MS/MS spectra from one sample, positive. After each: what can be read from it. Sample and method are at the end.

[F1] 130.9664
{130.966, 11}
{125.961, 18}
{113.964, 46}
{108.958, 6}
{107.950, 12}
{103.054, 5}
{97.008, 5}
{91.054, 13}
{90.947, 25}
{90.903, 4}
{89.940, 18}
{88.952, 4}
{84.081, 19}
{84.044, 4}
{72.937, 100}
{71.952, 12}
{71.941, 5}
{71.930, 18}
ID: Likely inorganic or metal-containing ion. It comes off at 2.8 min.

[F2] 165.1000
{165.102, 100} <C9H13N2O+ (precursor)>
{149.119, 3}
{142.967, 49}
{138.091, 4} <C8H12NO+>
{137.079, 6}
{136.075, 44} <C8H10NO+>
{120.081, 14} <C8H10N+>
{67.029, 2} <C3H3N2+>
ID: C9H13N2O+; most likely C9H12N2O as [M+H]+. No structure assigned. It comes off at 2.8 min.

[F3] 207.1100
{207.113, 61} <C11H15N2O2+ (precursor)>
{165.102, 100} <C9H13N2O+>
{161.132, 6}
{149.059, 5} <C9H9O2+>
{143.997, 5}
{84.960, 19}
ID: C11H15N2O2+; most likely C11H14N2O2 as [M+H]+. No structure assigned. It comes off at 2.9 min.

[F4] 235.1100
{235.108, 100} <C12H15N2O3+ (precursor)>
{217.097, 98} <C12H13N2O2+>
{191.081, 69} <C10H11N2O2+>
{189.102, 18} <C11H13N2O+>
{147.091, 16} <C9H11N2+>
ID: C12H15N2O3+; most likely C12H14N2O3 as [M+H]+. No structure assigned. It comes off at 2.9 min.

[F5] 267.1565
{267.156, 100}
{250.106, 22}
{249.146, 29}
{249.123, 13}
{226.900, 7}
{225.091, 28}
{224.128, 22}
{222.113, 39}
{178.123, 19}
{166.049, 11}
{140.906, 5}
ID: Tentative composition C13H24NaO4+. Some main peaks are unassigned, so the spectrum may be mixed. It comes off at 2.9 min.

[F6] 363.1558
{363.151, 12} <C18H23N2O6+ (precursor)>
{204.032, 8}
{194.081, 100} <C10H12NO3+>
{166.087, 34} <C9H12NO2+>
{152.071, 47} <C8H10NO2+>
{151.911, 7}
{79.948, 6}
ID: Tentative composition C18H23N2O6+. It comes off at 2.9 min.

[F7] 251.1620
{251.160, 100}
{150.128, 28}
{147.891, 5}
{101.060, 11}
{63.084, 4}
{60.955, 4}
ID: Low-mass fragments fit 101.060 C5H9O2+. It comes off at 2.9 min.

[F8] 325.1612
{325.162, 29} <C15H26NaO6+ (precursor)>
{308.090, 19}
{307.151, 30} <C15H24NaO5+>
{265.778, 4}
{263.161, 100} <C14H24NaO3+>
{230.846, 5}
{221.976, 5}
ID: C15H26NaO6+; most likely C15H26O6 as [M+Na]+. No structure assigned. It comes off at 2.9 min.

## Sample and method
Organism: Rattus
Instrument: Q Exactive
Preparation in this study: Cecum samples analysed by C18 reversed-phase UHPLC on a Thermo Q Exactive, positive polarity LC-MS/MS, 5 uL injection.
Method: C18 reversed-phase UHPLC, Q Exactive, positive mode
Material: cecum
Dataset: SEED - Rat Cecum
Accession: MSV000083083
